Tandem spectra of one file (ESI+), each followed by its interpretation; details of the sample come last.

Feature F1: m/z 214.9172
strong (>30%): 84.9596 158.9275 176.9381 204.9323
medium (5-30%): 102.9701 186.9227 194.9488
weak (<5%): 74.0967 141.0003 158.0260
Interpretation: Likely inorganic or metal-containing ion. Estimated probability 0.80. tR 7 s.

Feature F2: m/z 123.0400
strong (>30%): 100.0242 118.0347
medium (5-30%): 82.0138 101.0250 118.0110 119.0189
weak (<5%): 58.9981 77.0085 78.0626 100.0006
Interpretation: Probably not a sample metabolite as such: magnesium adduct ion, MgC4H7N2O+. Estimated probability 0.89. tR 13 s.

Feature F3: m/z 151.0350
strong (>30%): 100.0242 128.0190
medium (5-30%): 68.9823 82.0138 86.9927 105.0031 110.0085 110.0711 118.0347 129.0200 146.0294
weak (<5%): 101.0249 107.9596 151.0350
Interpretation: Probably not a sample metabolite as such: magnesium adduct ion, MgC5H7N2O2+. Estimated probability 0.79. tR 13 s.

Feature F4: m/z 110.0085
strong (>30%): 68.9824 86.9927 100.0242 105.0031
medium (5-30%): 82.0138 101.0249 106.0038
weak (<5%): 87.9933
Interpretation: Probably not a sample metabolite as such: magnesium adduct ion, MgC3H4NO2+. Estimated probability 0.96. tR 12 s.

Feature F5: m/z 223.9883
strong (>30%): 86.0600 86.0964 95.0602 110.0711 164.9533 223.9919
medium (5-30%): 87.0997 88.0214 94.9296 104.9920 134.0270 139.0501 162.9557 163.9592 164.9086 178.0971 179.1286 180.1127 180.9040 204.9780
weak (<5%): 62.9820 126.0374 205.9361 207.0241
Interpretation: Likely inorganic or metal-containing ion. A better scan would help confirm this. Estimated probability 0.78. tR 14 s.

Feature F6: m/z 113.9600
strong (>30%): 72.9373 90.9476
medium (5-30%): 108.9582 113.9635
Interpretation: Likely inorganic or metal-containing ion. Estimated probability 0.80. tR 13 s.

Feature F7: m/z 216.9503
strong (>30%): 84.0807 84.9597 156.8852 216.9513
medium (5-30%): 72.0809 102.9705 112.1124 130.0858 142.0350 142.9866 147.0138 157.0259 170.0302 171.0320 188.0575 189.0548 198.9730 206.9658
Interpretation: Likely inorganic or metal-containing ion. A better scan would help confirm this. Estimated probability 0.78. tR 13 s.

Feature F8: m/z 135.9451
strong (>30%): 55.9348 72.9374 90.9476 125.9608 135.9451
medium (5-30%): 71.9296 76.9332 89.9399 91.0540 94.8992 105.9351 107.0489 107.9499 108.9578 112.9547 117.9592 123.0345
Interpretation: Likely inorganic or metal-containing ion. Estimated probability 0.80. tR 10 s.

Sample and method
Sample origin: Mus musculus
MS platform: Q Exactive
Preparation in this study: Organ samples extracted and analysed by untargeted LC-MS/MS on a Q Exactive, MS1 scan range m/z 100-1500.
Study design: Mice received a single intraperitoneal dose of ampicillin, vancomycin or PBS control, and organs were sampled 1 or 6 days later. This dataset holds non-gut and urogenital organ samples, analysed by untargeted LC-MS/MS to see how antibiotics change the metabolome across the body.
Sex: female
Material: brain
Project: ABX 3D Mouse Plates 22-28
